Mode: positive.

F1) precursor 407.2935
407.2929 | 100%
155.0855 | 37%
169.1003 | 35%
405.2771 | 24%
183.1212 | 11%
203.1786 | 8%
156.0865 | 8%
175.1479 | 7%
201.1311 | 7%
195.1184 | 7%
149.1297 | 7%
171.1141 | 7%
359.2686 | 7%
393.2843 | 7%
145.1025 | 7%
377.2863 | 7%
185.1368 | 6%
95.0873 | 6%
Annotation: Ion formula probably C28H39O2+. A better scan would help confirm this. Eluted at 529 s.

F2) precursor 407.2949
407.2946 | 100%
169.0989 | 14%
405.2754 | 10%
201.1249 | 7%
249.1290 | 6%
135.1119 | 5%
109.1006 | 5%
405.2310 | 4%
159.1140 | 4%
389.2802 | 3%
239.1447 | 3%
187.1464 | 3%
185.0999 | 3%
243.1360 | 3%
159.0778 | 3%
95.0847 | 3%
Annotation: The ion is C28H39O2+. A better scan would help confirm this. Eluted at 534 s.

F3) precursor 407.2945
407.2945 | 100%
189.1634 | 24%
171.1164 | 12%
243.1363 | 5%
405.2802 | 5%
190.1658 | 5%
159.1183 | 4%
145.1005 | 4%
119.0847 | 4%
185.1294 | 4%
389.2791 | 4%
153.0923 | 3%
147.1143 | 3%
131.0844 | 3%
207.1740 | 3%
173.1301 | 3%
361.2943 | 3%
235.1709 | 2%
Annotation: Ion formula probably C28H39O2+. Estimated probability 0.82. Eluted at 538 s.
Fragment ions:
- m/z 407.2945 C28H39O2+ (precursor)
- m/z 243.1363 C16H19O2+
- m/z 207.1740 C14H23O+
- m/z 189.1634 C14H21+
- m/z 171.1164 C13H15+
- m/z 145.1005 C11H13+
- m/z 119.0847 C9H11+

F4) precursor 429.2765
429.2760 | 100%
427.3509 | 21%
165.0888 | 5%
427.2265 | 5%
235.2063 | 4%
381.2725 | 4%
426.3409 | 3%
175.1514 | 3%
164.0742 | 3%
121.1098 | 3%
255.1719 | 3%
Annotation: Ion formula probably C28H38NaO2+. This ion alone may not settle the call. Eluted at 539 s.

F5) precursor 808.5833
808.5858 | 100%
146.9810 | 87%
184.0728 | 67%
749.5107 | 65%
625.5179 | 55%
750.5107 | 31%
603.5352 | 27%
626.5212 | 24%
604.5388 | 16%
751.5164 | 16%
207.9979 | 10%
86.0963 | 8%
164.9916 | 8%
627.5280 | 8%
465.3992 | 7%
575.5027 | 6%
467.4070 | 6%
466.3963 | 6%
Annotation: Ion formula probably C44H84NNaO8P+. A better scan would help confirm this. Estimated probability 0.67. Eluted at 593 s.
Fragment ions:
- m/z 808.5858 C44H84NNaO8P+ (precursor)
- m/z 749.5107 C41H75NaO8P+ (loss of C3H9N)
- m/z 207.9979 C3H8NNaO6P+
- m/z 164.9916 C2H7NaO5P+
- m/z 146.9810 C2H5NaO4P+
- m/z 86.0963 C5H12N+

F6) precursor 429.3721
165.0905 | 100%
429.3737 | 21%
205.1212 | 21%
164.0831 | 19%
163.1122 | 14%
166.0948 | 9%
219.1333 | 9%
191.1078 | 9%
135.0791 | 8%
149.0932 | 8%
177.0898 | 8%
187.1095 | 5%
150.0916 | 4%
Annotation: C29H49O2+; most likely C29H48O2 as [M+H]+. No structure assigned. Estimated probability 0.73. Eluted at 596 s.
Fragment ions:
- m/z 429.3737 C29H49O2+ (precursor)
- m/z 205.1212 C13H17O2+
- m/z 177.0898 C11H13O2+
- m/z 165.0905 C10H13O2+
- m/z 164.0831 C10H12O2+•
- m/z 163.1122 C11H15O+
Candidates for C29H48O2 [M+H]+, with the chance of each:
- C=C(C)CCCC(C)CCCC(C)CCCC1(C)CCc2c(C)c(O)c(C)c(C)c2O1 0.30
- C=C(C)C(CCC(C)CCCC(C)C)CCC1(C)CCc2c(C)c(O)c(C)c(C)c2O1 0.03
- something else 0.67

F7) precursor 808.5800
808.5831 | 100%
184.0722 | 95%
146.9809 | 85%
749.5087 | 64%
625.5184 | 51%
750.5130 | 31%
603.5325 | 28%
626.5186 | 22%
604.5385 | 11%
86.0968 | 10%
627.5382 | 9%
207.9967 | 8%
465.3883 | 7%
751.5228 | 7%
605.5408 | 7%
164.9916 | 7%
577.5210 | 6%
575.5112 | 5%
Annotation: Ion formula probably C44H84NNaO8P+. A better scan would help confirm this. Estimated probability 0.76. Eluted at 600 s.
Fragment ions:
- m/z 808.5831 C44H84NNaO8P+ (precursor)
- m/z 751.5228 C41H77NaO8P+ (loss of C3H7N)
- m/z 749.5087 C41H75NaO8P+ (loss of C3H9N)
- m/z 577.5210 C37H69O4+
- m/z 465.3883 C27H54NaO4+
- m/z 207.9967 C3H8NNaO6P+
- m/z 164.9916 C2H7NaO5P+
- m/z 146.9809 C2H5NaO4P+
- m/z 86.0968 C5H12N+

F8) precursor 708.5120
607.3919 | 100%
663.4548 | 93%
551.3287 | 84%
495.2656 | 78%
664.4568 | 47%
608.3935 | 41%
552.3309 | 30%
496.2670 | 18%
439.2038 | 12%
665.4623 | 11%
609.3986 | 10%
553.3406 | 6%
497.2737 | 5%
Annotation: Neutral losses: C2H7N to 663.4548. Ranked ion formulas (unconfirmed): C37H76NO7P2+ (78% of fragment height). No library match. Eluted at 705 s.

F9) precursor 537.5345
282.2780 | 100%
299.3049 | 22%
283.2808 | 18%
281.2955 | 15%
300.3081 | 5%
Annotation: [M+H]+ of C34H68N2O2; a weak lead is N-[2-(hexadecanoylamino)ethyl]hexadecanamide, CCCCCCCCCCCCCCCC(=O)NCCNC(=O)CCCCCCCCCCCCCCC or something close to it. Estimated probability 0.68. Eluted at 715 s.
Fragment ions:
- m/z 299.3049 C18H39N2O+
- m/z 282.2780 C18H36NO+
- m/z 281.2955 C18H37N2+
Candidates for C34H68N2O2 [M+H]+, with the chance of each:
- N-[2-(hexadecanoylamino)ethyl]hexadecanamide, CCCCCCCCCCCCCCCC(=O)NCCNC(=O)CCCCCCCCCCCCCCC 0.68
- something else 0.32

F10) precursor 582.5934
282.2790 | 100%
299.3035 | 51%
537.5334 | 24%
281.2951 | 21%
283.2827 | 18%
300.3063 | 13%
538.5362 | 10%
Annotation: [M+NH4]+ of C36H72N2O2; probably N-[2-(hexadecanoylamino)ethyl]octadecanamide, CCCCCCCCCCCCCCCCCC(=O)NCCNC(=O)CCCCCCCCCCCCCCC or a near isomer. Estimated probability 0.71. Eluted at 716 s.
Fragment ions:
- m/z 537.5334 C34H69N2O2+ (loss of C2H7N)
- m/z 282.2790 C18H36NO+
- m/z 281.2951 C18H37N2+
Candidates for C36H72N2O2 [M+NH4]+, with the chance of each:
- N-[2-(hexadecanoylamino)ethyl]octadecanamide, CCCCCCCCCCCCCCCCCC(=O)NCCNC(=O)CCCCCCCCCCCCCCC 0.71
- something else 0.29

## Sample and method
Source given for the study: food metagenome
Acquired on: maXis
Preparation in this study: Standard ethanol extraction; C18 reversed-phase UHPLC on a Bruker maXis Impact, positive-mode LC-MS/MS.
Material: black soil amendment
Method: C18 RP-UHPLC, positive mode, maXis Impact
Extract: ethanol
Project: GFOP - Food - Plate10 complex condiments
